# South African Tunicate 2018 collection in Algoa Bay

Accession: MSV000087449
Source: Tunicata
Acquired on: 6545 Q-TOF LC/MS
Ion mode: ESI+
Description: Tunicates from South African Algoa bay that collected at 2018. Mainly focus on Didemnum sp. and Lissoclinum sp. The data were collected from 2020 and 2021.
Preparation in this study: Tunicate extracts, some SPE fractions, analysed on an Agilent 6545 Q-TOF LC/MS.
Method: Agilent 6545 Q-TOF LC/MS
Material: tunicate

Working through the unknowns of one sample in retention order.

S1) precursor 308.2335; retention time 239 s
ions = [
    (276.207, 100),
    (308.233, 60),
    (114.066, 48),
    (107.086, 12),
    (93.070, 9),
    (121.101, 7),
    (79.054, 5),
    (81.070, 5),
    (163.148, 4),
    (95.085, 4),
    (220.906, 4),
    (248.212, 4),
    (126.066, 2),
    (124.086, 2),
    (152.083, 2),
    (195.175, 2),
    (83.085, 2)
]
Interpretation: Precursor loses CH4O to 276.207. Fragments with one fitting formula: 121.101 C9H13+, 107.086 C8H11+, 93.070 C7H9+, 81.070 C6H9+, 79.054 C6H7+. Tentative formulas, best first: C17H30N3O2+ 0.31. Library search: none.

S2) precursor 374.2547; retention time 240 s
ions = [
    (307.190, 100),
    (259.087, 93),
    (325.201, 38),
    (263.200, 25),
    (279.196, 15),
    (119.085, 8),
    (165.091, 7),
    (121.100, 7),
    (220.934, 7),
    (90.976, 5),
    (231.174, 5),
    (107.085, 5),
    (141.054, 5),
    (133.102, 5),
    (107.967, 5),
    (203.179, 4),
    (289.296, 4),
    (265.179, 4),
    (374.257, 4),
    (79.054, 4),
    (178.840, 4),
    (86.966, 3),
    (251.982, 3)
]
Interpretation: Ion C19H36NO6+, likely [M+NH4]+ of C19H32O6; structure open.
Fragment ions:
107.085: C8H11+
119.085: C9H11+
121.100: C9H13+
133.102: C10H13+
141.054: C7H9O3+
165.091: C10H13O2+
203.179: C15H23+
231.174: C16H23O+
263.200: C17H27O2+
265.179: C16H25O3+
279.196: C17H27O3+ (loss of C2H9NO3)
307.190: C18H27O4+ (loss of CH9NO2)
325.201: C18H29O5+ (loss of CH7NO)
374.257: C19H36NO6+ (precursor)

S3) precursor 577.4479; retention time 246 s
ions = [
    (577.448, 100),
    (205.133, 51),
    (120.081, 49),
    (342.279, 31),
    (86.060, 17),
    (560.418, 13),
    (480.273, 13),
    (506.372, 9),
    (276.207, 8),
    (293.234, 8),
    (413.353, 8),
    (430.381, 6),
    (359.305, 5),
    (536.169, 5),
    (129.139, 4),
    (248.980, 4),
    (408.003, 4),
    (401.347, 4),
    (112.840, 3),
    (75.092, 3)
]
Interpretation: Precursor loses NH3 to 560.418. Fragments with one fitting formula: 129.139 C7H17N2+, 120.081 C8H10N+, 86.060 C4H8NO+, 75.092 C3H11N2+. Tentative formulas, best first: C36H57N4O2+ 0.33. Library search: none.

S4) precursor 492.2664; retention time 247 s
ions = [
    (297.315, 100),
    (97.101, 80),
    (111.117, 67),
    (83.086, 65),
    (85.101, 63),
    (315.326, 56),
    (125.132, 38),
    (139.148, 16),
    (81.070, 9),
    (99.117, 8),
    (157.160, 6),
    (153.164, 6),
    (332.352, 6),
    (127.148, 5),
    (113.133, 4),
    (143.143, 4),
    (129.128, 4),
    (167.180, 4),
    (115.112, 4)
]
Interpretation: Fragments with one fitting formula: 157.160 C10H21O+, 153.164 C11H21+, 139.148 C10H19+, 127.148 C9H19+, 125.132 C9H17+, 111.117 C8H15+, 99.117 C7H15+, 97.101 C7H13+, 85.101 C6H13+, 83.086 C6H11+, 81.070 C6H9+. No formula scored well. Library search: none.

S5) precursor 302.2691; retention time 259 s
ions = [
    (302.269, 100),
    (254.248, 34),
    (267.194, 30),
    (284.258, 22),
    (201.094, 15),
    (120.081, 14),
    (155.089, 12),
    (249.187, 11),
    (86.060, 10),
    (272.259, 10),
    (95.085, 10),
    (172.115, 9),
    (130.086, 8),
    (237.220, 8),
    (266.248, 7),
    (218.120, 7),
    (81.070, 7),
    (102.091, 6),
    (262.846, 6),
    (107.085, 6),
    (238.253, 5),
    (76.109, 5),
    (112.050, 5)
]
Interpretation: Ion formula probably C17H36NO3+.
Fragment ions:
81.070: C6H9+
86.060: C4H8NO+
95.085: C7H11+
102.091: C5H12NO+
107.085: C8H11+
120.081: C8H10N+
130.086: C6H12NO2+
237.220: C16H29O+ (loss of CH7NO2)
238.253: C16H32N+ (loss of CH2O2 + H2O)
254.248: C16H32NO+ (loss of CH4O2)
266.248: C17H32NO+ (loss of 2 H2O)
272.259: C16H34NO2+ (loss of CH2O)
284.258: C17H34NO2+ (loss of H2O)
302.269: C17H36NO3+ (precursor)

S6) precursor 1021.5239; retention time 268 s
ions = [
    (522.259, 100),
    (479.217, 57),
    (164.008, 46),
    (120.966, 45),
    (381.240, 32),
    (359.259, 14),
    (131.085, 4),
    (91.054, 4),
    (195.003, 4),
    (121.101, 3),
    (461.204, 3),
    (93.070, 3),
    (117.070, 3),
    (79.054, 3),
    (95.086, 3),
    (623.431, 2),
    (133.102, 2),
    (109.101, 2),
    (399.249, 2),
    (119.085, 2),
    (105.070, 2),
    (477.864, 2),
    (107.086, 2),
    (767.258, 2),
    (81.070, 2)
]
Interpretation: Ion formula probably C50H84N2NaO14P2+. This ion alone may not settle the call.
Fragment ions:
91.054: C7H7+
131.085: C10H11+
164.008: C2H8NNaO4P+

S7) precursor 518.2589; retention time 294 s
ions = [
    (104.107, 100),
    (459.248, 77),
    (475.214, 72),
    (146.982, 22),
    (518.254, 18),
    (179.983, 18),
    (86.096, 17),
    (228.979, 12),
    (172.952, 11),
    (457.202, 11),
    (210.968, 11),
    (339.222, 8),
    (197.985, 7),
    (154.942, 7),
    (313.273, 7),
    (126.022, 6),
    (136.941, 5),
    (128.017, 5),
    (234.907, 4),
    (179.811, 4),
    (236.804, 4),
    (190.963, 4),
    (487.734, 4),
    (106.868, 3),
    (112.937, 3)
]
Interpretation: Fragments with one fitting formula: 104.107 C5H14NO+, 86.096 C5H12N+. No formula scored well. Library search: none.

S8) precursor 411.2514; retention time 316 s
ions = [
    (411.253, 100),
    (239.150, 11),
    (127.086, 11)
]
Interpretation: The ion is C21H40KO5+. This ion alone may not settle the call.

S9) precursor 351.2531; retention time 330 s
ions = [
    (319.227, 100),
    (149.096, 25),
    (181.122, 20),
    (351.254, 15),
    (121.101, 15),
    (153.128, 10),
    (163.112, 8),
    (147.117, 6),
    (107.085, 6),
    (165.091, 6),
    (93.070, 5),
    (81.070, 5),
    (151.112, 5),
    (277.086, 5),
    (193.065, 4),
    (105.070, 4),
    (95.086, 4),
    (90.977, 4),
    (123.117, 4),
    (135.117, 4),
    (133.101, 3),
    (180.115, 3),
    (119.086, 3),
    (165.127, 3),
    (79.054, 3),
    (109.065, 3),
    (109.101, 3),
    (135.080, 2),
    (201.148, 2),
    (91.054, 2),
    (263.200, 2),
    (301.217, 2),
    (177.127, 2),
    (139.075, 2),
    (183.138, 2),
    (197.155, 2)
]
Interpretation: Ion C21H35O4+, likely [M+H]+ of C21H34O4; structure open.
Fragment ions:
81.070: C6H9+
93.070: C7H9+
95.086: C7H11+
105.070: C8H9+
107.085: C8H11+
121.101: C9H13+
147.117: C11H15+
149.096: C10H13O+
151.112: C10H15O+
153.128: C10H17O+
163.112: C11H15O+
165.091: C10H13O2+
181.122: C11H17O2+
319.227: C20H31O3+ (loss of CH4O)
351.254: C21H35O4+ (precursor)

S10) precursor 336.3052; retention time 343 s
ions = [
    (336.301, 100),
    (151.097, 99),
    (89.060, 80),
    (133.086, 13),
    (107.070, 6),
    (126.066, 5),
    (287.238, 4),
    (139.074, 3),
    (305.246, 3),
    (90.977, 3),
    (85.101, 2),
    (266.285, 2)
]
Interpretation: Fragments with one fitting formula: 107.070 C4H11O3+, 89.060 C4H9O2+. No formula scored well. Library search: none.

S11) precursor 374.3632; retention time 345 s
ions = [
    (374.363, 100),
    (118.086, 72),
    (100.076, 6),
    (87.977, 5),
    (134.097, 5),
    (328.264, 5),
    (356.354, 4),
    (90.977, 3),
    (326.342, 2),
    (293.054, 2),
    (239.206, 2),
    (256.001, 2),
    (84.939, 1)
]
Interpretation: Ion formula probably C22H48NO3+.
Fragment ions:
100.076: C5H10NO+
118.086: C5H12NO2+
356.354: C22H46NO2+ (loss of H2O)
374.363: C22H48NO3+ (precursor)

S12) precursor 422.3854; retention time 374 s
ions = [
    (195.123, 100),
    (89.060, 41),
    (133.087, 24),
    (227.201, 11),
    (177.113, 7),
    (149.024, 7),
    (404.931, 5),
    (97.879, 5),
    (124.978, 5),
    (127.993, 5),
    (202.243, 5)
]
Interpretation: [M+NH4]+ of C23H48O5; a weak lead is 2-[2-[2-(2-pentadecoxyethoxy)ethoxy]ethoxy]ethanol, CCCCCCCCCCCCCCCOCCOCCOCCOCCO or something close to it.
Candidates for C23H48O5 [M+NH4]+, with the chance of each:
0.29 2-[2-[2-(2-pentadecoxyethoxy)ethoxy]ethoxy]ethanol, CCCCCCCCCCCCCCCOCCOCCOCCOCCO
0.71 something else
Fragment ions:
195.123: C8H19O5+
227.201: C14H27O2+

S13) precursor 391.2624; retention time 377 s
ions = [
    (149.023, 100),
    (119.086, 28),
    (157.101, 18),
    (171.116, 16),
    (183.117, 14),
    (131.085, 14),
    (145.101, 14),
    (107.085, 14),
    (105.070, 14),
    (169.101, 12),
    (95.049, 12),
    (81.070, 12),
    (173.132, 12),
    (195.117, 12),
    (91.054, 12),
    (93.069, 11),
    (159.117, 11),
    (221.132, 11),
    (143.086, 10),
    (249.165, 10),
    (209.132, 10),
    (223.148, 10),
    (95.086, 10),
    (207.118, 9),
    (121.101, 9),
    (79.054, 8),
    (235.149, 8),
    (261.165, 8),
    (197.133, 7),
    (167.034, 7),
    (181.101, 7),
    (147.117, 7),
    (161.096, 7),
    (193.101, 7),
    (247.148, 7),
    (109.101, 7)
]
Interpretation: Fragments with one fitting formula: 173.132 C13H17+, 171.116 C13H15+, 169.101 C13H13+, 159.117 C12H15+, 157.101 C12H13+, 147.117 C11H15+, 145.101 C11H13+, 143.086 C11H11+, 131.085 C10H11+, 121.101 C9H13+, 119.086 C9H11+, 109.101 C8H13+, 107.085 C8H11+, 105.070 C8H9+, 95.086 C7H11+, 93.069 C7H9+, 91.054 C7H7+, 81.070 C6H9+, 79.054 C6H7+. Tentative formulas, best first: C19H39N2O4S+ 0.32. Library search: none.

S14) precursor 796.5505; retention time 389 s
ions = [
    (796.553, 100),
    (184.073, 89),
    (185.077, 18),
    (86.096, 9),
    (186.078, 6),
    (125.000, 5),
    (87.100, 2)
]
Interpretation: Ion C44H79NO9P+, likely [M+H]+ of C44H78NO9P; structure open. Class: Glycerophospholipids.
Fragment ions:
86.096: C5H12N+
125.000: C2H6O4P+
184.073: C5H15NO4P+
796.553: C44H79NO9P+ (precursor)

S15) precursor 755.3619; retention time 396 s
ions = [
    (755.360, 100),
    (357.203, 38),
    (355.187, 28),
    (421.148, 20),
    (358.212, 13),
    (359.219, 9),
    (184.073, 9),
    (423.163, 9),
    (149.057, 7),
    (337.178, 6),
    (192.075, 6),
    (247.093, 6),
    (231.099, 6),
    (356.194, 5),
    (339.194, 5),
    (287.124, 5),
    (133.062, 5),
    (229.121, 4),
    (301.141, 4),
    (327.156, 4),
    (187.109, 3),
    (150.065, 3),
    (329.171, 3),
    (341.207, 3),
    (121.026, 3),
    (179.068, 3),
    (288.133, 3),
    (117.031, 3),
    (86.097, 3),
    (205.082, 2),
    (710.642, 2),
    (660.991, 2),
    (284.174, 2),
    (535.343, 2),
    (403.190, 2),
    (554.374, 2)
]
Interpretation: Fragments with one fitting formula: 86.097 C5H12N+. Tentative formulas, best first: C39H56NaO13+ 0.14. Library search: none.

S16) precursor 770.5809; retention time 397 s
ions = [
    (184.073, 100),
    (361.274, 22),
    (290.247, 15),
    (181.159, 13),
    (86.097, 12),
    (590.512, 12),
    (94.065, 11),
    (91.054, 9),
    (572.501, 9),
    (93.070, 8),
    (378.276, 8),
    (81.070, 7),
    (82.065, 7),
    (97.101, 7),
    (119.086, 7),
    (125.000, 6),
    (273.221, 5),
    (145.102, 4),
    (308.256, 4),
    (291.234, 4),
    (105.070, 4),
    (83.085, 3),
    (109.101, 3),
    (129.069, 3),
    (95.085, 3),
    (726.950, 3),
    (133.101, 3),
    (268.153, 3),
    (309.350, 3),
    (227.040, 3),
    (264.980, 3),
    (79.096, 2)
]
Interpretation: Fragments with one fitting formula: 119.086 C9H11+, 97.101 C7H13+, 94.065 C6H8N+, 93.070 C7H9+, 91.054 C7H7+, 86.097 C5H12N+, 82.065 C5H8N+, 81.070 C6H9+. No formula scored well. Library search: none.
